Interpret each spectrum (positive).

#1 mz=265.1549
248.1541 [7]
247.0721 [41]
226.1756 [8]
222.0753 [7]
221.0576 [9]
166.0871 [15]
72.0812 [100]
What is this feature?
Tentatively Feruloylputrescine, COc1cc(C=CC(=O)NCCCCN)ccc1O (C14H20N2O3, [M+H]+). This scan alone may not settle the call. Estimated probability 0.63. Observed at 1.9 min.
Peak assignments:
  166.0871 C9H12NO2+ loss of C5H9NO
  72.0812 C4H10N+
Possible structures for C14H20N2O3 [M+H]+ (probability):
  Feruloylputrescine, COc1cc(C=CC(=O)NCCCCN)ccc1O, p=63%
  COc1ccc(C=CC(=O)NCCCCN)cc1O, p=7%
  not listed, p=30%

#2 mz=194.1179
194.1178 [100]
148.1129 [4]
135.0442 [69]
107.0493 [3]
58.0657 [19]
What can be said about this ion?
Tentatively (4-carboxyphenyl)methyl-trimethylazanium, C[N+](C)(C)Cc1ccc(C(=O)O)cc1 (C11H16NO2, [M]+). Estimated probability 0.58. Observed at 0.6 min.
Peak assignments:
  194.1178 precursor
  148.1129 C10H14N+ loss of CH2O2
  135.0442 C8H7O2+ loss of C3H9N
  58.0657 C3H8N+
Possible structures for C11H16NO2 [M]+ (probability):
  (4-carboxyphenyl)methyl-trimethylazanium, C[N+](C)(C)Cc1ccc(C(=O)O)cc1, p=58%
  (3-carboxyphenyl)methyl-trimethylazanium, C[N+](C)(C)Cc1cccc(C(=O)O)c1, p=6%
  not listed, p=36%

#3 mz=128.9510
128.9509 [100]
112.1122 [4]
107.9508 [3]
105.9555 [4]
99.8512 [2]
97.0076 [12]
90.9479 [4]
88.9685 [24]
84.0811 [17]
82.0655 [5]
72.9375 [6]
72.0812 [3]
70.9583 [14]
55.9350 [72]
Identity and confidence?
Reads as inorganic or metal-containing ion. Estimated probability 0.80. Observed at 1.0 min.

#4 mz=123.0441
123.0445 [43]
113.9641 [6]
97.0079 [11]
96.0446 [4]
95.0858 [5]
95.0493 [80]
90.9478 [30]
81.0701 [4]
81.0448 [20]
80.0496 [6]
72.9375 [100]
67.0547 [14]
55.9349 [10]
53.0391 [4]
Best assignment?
C7H7O2+; most likely C7H6O2 as [M+H]+. No structure assigned. Observed at 0.6 min.

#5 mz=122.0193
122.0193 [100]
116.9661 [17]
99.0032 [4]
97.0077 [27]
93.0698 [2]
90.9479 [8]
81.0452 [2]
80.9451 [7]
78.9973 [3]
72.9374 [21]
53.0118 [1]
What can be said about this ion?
Unknown. Observed at 1.7 min.

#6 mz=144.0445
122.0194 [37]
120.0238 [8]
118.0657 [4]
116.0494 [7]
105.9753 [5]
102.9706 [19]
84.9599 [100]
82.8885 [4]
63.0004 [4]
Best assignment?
Ion formula probably C9H6NO+. This scan alone may not settle the call. Much of the strong signal is not assigned to this ion. Observed at 1.5 min.

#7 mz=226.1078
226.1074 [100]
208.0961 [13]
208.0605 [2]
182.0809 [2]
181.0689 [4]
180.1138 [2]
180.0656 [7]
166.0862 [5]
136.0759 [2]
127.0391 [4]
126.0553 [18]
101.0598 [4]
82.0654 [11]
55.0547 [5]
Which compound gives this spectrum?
C11H16NO4+; most likely C11H15NO4 as [M+H]+. No structure assigned. Estimated probability 0.72. Observed at 0.6 min.
Peak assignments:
  226.1074 precursor
  208.0961 C11H14NO3+ loss of H2O
  182.0809 C9H12NO3+ loss of C2H4O
  180.0656 C9H10NO3+ loss of C2H6O
  166.0862 C9H12NO2+ loss of C2H4O2
  136.0759 C8H10NO+ loss of C3H6O3
  127.0391 C6H7O3+ loss of C5H9NO
  126.0553 C6H8NO2+
  101.0598 C5H9O2+
  82.0654 C5H8N+
  55.0547 C4H7+

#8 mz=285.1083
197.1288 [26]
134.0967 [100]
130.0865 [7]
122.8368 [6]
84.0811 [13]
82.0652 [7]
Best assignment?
Formula candidates: C12H17N2O6+ 0.89. The first would be C12H16N2O6 as [M+H]+. Under C12H17N2O6+: main product ions: 197.1288 C10H17N2O2+, 134.0967 C9H12N+, 130.0865 C6H12NO2+, 84.0811 C5H10N+, 82.0652 C5H8N+. Observed at 1.9 min.

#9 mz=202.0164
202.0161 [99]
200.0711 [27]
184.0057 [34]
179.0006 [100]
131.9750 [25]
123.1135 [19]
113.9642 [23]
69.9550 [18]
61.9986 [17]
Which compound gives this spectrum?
Likely iron adduct ion: FeC6H12NO3+. Estimated probability 0.58. Observed at 1.1 min.

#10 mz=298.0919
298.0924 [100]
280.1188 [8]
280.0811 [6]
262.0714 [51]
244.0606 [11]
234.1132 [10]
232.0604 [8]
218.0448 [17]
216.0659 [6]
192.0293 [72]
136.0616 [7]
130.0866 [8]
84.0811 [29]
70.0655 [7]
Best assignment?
C13H16NO7+; most likely C13H15NO7 as [M+H]+. No structure assigned. This scan alone may not settle the call. Estimated probability 0.81. Observed at 0.6 min.
Peak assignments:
  298.0924 precursor
  280.0811 C13H14NO6+ loss of H2O
  262.0714 C13H12NO5+ loss of 2 H2O
  244.0606 C13H10NO4+ loss of 3 H2O
  232.0604 C12H10NO4+ loss of CH6O3
  218.0448 C11H8NO4+ loss of C2H8O3
  216.0659 C12H10NO3+ loss of CH6O4
  192.0293 C9H6NO4+
  136.0616 C4H10NO4+
  130.0866 C6H12NO2+
  84.0811 C5H10N+
  70.0655 C4H8N+

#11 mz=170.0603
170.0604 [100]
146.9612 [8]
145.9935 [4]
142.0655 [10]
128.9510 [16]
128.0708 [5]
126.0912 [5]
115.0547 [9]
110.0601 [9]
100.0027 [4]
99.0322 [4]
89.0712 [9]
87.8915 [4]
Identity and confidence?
Composition C11H8NO+; not identified further. Possibly formed in the source. Observed at 0.9 min.

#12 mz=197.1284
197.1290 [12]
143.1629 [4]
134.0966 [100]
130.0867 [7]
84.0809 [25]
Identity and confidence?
Likely alpha-Amino-1H-pyrrole-1-hexanoic acid, NC(CCCCn1cccc1)C(=O)O (C10H16N2O2, [M+H]+). Estimated probability 0.72. Observed at 1.9 min.
Peak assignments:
  197.1290 precursor
  134.0966 C9H12N+ loss of CH5NO2
  130.0867 C6H12NO2+ loss of C4H5N
  84.0809 C5H10N+
Possible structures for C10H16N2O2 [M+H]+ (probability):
  alpha-Amino-1H-pyrrole-1-hexanoic acid, NC(CCCCn1cccc1)C(=O)O, p=72%
  not listed, p=28%

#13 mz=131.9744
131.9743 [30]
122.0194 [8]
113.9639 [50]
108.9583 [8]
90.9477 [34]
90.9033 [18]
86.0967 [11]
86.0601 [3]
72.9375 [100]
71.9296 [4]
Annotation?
Reads as inorganic or metal-containing ion. Estimated probability 0.80. Observed at 1.3 min.

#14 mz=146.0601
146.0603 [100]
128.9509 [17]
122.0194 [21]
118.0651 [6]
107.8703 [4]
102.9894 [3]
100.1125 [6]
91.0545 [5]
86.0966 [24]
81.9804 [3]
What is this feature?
Ion formula probably C9H8NO+. Observed at 2.0 min.

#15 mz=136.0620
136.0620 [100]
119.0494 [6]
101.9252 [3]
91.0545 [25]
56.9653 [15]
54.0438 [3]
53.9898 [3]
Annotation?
Ion formula probably C5H6N5+. Observed at 0.9 min.

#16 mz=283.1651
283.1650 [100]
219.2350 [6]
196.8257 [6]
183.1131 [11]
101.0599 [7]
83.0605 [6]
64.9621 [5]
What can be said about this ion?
Ion formula probably C14H23N2O4+. This ion alone may not settle the call. Estimated probability 0.58. Observed at 0.8 min.
Peak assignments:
  283.1650 precursor
  183.1131 C9H15N2O2+
  101.0599 C5H9O2+
  83.0605 C4H7N2+

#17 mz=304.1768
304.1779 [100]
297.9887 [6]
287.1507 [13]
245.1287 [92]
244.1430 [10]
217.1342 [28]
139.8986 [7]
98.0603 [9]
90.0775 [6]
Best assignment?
[M+H]+ of C15H21N5O2; probably N=C(N)NCCCC1NC(=O)C(Cc2ccccc2)NC1=O or a near isomer. Estimated probability 0.73. Observed at 0.7 min.
Peak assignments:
  304.1779 precursor
  287.1507 C15H19N4O2+ loss of NH3
  245.1287 C14H17N2O2+ loss of CH5N3
  217.1342 C13H17N2O+ loss of C2H5N3O
  98.0603 C5H8NO+
Possible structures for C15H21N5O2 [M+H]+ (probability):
  N=C(N)NCCCC1NC(=O)C(Cc2ccccc2)NC1=O, p=73%
  not listed, p=27%

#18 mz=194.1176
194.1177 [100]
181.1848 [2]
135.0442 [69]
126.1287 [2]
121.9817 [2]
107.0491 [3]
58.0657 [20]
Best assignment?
Tentatively (4-carboxyphenyl)methyl-trimethylazanium, C[N+](C)(C)Cc1ccc(C(=O)O)cc1 (C11H16NO2, [M]+). Estimated probability 0.58. Observed at 1.6 min.
Peak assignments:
  194.1177 precursor
  135.0442 C8H7O2+ loss of C3H9N
  107.0491 C7H7O+ loss of C4H9NO
  58.0657 C3H8N+
Possible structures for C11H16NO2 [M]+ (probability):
  (4-carboxyphenyl)methyl-trimethylazanium, C[N+](C)(C)Cc1ccc(C(=O)O)cc1, p=58%
  (3-carboxyphenyl)methyl-trimethylazanium, C[N+](C)(C)Cc1cccc(C(=O)O)c1, p=6%
  not listed, p=36%

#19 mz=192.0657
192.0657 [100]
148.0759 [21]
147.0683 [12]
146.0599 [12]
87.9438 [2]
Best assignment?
C10H10NO3+; most likely C10H9NO3 as [M+H]+. No structure assigned. Estimated probability 0.89. Observed at 0.8 min.
Peak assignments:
  192.0657 precursor
  148.0759 C9H10NO+ loss of CO2
  147.0683 C9H9NO+•
  146.0599 C9H8NO+ loss of CH2O2

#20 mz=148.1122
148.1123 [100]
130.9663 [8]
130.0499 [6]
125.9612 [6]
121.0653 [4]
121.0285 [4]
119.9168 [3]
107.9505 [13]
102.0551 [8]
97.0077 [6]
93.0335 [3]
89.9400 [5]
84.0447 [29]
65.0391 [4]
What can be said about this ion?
Ion formula probably C10H14N+. Possibly formed in the source. Observed at 0.7 min.

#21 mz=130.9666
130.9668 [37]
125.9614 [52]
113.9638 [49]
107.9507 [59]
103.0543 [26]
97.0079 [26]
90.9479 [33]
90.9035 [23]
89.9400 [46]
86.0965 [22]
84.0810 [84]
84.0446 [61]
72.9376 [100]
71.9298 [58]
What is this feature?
Reads as inorganic or metal-containing ion. Estimated probability 0.80. Observed at 0.7 min.

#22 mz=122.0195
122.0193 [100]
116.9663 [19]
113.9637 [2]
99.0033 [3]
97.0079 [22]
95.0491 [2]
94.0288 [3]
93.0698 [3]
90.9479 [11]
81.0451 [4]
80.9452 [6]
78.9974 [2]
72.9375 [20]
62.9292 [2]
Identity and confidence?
Not annotated. Observed at 1.0 min.

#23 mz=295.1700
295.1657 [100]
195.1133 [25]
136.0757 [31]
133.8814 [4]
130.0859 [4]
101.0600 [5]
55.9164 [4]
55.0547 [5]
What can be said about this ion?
Fragments with one fitting formula: 101.0600 C5H9O2+, 55.0547 C4H7+. Observed at 1.9 min.

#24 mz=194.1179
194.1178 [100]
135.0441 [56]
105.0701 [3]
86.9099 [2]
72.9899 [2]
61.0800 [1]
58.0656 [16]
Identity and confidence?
Tentatively (4-carboxyphenyl)methyl-trimethylazanium, C[N+](C)(C)Cc1ccc(C(=O)O)cc1 (C11H16NO2, [M]+). Estimated probability 0.57. Observed at 1.1 min.
Peak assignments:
  194.1178 precursor
  135.0441 C8H7O2+ loss of C3H9N
  105.0701 C8H9+ loss of C3H7NO2
  58.0656 C3H8N+
Possible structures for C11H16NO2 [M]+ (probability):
  (4-carboxyphenyl)methyl-trimethylazanium, C[N+](C)(C)Cc1ccc(C(=O)O)cc1, p=57%
  (3-carboxyphenyl)methyl-trimethylazanium, C[N+](C)(C)Cc1cccc(C(=O)O)c1, p=6%
  not listed, p=37%

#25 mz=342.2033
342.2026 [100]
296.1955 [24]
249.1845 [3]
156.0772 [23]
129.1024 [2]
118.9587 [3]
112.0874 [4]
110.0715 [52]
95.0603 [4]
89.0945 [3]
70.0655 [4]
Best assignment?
C16H28N3O5+; most likely C16H27N3O5 as [M+H]+. No structure assigned. Estimated probability 0.87. Observed at 0.7 min.
Peak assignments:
  342.2026 precursor
  156.0772 C6H10N3O2+
  129.1024 C6H13N2O+
  112.0874 C5H10N3+
  110.0715 C5H8N3+
  95.0603 C5H7N2+
  70.0655 C4H8N+
Possible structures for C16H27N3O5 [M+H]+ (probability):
  O=C(CC(O)CCCCCCCO)NC(Cc1cnc[nH]1)C(=O)O (in silico), p=16%
  not listed, p=84%

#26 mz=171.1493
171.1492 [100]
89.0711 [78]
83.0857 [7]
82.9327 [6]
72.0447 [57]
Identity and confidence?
C9H19N2O+; most likely C9H18N2O as [M+H]+. No structure assigned. Estimated probability 0.90. Observed at 1.7 min.
Peak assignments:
  171.1492 precursor
  89.0711 C3H9N2O+ loss of C6H10
  83.0857 C6H11+ loss of C3H8N2O
  72.0447 C3H6NO+ loss of C6H13N
Possible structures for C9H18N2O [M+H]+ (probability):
  3-Cyclohexyl-1,1-dimethylurea, CN(C)C(=O)NC1CCCCC1, p=28%
  not listed, p=72%

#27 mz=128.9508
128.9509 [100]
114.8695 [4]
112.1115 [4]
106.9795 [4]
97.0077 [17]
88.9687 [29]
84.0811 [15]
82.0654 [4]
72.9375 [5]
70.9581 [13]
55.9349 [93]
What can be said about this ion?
Reads as inorganic or metal-containing ion. Estimated probability 0.80. Observed at 1.5 min.

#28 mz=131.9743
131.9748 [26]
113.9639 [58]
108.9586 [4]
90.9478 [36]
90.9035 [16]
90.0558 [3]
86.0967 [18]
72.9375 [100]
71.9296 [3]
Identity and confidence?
Reads as inorganic or metal-containing ion. Estimated probability 0.80. Observed at 2.0 min.

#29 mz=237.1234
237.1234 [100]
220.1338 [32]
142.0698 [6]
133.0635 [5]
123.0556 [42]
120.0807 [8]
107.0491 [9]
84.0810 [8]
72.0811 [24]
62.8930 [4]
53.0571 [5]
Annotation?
C12H17N2O3+; most likely C12H16N2O3 as [M+H]+. No structure assigned. This scan alone may not settle the call. Estimated probability 0.71. Observed at 0.6 min.
Peak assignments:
  237.1234 precursor
  123.0556 C6H7N2O+
  120.0807 C8H10N+
  107.0491 C7H7O+
  84.0810 C5H10N+
  72.0811 C4H10N+

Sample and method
Organism or sample type: Mus musculus
Acquired on: Q Exactive
Preparation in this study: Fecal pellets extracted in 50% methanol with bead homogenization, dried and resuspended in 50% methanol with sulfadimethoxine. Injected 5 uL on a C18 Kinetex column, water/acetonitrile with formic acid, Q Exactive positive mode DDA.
This injection: social defeat: SHC; method: C18 reverse phase, positive mode, Q Exactive; latitude and longitude as deposited: 40.10 N, 107.25 W; setting: normal light:dark cycle; material: feces; treatment: vehicle (borate-buffered saline); time: day 62; strain: C57BL/6N
Data set: ONR Primary - Stool
